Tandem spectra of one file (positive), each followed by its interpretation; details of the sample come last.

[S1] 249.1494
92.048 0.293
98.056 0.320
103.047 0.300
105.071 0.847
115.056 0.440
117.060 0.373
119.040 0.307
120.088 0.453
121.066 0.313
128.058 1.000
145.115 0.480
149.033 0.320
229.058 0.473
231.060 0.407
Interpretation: Best ion formula, uncertain: C15H21O3+. Much of the strong signal is not assigned to this ion. Observed at 1177 s.

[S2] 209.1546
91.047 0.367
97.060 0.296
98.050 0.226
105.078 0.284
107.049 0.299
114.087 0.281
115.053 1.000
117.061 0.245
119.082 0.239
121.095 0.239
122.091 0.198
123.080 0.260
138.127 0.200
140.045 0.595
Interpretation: Best ion formula, uncertain: C13H21O2+. The call may need more than this one scan. Much of the strong signal is not assigned to this ion. Observed at 1178 s.

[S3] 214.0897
91.048 0.033
99.024 0.121
112.025 0.054
113.026 0.104
116.053 0.025
120.040 0.135
126.036 1.000 <C6H8NS+>
127.038 0.109
128.050 0.032
136.074 0.029
Interpretation: Best ion formula, uncertain: C10H16NO2S+. Estimated probability 0.57. Observed at 1190 s.
Candidates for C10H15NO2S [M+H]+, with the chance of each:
  0.32 2-(4-Methylthiazol-5-yl)ethyl butyrate, CCCC(=O)OCCc1scnc1C
  0.07 2-(5-methyl-1,3-thiazol-4-yl)ethyl 2-methylpropanoate, Cc1scnc1CCOC(=O)C(C)C
  0.05 2-(4-methyl-1,3-thiazol-5-yl)ethyl 2-methylpropanoate, Cc1ncsc1CCOC(=O)C(C)C
  0.56 not listed

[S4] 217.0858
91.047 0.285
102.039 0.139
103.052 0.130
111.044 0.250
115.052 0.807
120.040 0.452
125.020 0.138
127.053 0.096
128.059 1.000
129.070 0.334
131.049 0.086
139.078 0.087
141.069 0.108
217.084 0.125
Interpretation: Best ion formula, uncertain: C13H13O3+. Much of the strong signal is not assigned to this ion. Observed at 1217 s.

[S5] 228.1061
91.049 0.068
95.080 0.113
97.013 0.029
99.023 0.168
100.022 0.031
105.071 0.051 <C8H9+>
109.098 0.030
112.018 0.048
113.031 0.053
115.054 0.082 <C9H7+>
117.060 0.030
126.036 1.000 <C6H8NS+>
127.040 0.088
128.028 0.043
Interpretation: Best ion formula, uncertain: C11H18NO2S+. Estimated probability 0.55. Observed at 1319 s.

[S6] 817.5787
319.241 0.033
337.252 0.070 <C24H33O+>
338.255 0.039
355.263 1.000 <C24H35O2+>
356.266 0.631
357.269 0.088
373.273 0.845 <C24H37O3+>
374.278 0.485
375.281 0.073
391.285 0.219 <C24H39O4+>
392.286 0.149
799.568 0.033
800.571 0.064
801.573 0.024
Interpretation: Best ion formula, uncertain: C48H81O10+. Estimated probability 0.72. Observed at 1395 s.
Candidates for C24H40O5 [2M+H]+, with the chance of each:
  0.30 cholic acid, CC(CCC(=O)O)C1CCC2C3C(O)CC4CC(O)CCC4(C)C3CC(O)C12C
  0.70 not listed

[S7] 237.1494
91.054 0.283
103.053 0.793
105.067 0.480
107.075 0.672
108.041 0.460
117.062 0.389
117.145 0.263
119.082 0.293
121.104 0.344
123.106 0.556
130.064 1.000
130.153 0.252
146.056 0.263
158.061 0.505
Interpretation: Best ion formula, uncertain: C14H21O3+. Much of the strong signal is not assigned to this ion. Observed at 1411 s.

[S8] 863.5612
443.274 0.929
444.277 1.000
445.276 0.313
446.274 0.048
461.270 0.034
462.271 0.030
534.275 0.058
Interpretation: Best ion formula, uncertain: C50H80NaO10+. Estimated probability 0.54. Observed at 1442 s.

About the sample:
Source: Streptomyces
MS platform: GCT
Material: bacterial culture isolated from marine sponge
Setting: marine sponge-associated
Data set: Streptomyces from around Sabang island
Accession: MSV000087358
